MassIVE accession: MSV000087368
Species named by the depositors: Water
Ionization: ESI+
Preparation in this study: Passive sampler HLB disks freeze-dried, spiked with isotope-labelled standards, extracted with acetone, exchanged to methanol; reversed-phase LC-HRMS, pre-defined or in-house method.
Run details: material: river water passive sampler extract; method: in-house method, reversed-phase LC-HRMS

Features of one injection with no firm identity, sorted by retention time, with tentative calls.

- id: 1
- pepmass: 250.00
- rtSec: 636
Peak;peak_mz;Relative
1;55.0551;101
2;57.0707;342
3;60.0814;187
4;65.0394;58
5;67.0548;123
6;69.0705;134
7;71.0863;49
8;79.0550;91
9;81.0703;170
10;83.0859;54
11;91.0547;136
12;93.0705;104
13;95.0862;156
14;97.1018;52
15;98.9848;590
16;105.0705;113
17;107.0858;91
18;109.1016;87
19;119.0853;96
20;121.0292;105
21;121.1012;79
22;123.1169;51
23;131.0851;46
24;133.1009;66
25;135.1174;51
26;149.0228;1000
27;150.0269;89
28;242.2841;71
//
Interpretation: No confident match or formula.

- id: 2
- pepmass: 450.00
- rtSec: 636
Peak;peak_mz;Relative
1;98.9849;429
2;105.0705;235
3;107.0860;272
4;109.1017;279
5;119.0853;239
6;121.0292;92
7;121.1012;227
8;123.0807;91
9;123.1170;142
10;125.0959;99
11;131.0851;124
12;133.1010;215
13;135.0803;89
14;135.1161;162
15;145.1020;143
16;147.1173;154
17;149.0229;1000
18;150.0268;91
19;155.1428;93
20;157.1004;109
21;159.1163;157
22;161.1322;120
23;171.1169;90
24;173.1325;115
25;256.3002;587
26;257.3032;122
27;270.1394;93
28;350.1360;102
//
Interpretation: Low-mass fragments fit 173.1325 C13H17+, 171.1169 C13H15+, 161.1322 C12H17+, 155.1428 C10H19O+, 147.1173 C11H15+, 125.0959 C8H13O+, 123.1170 C9H15+, 119.0853 C9H11+, 109.1017 C8H13+, 107.0860 C8H11+.

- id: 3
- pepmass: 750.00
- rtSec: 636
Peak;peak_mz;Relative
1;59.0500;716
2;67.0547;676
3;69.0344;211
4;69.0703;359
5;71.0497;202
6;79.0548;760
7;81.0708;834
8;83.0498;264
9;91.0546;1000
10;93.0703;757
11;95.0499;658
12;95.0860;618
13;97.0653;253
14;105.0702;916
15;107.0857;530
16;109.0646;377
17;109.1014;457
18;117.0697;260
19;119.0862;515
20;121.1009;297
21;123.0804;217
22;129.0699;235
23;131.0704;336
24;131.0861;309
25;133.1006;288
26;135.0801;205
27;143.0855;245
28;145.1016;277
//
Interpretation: Low-mass fragments fit 143.0855 C11H11+, 131.0704 C6H11O3+, 117.0697 C9H9+, 109.1014 C8H13+, 109.0646 C7H9O+, 107.0857 C8H11+, 105.0702 C8H9+, 97.0653 C6H9O+, 95.0860 C7H11+, 93.0703 C7H9+, 91.0546 C7H7+, 69.0703 C5H9+, 67.0547 C5H7+.
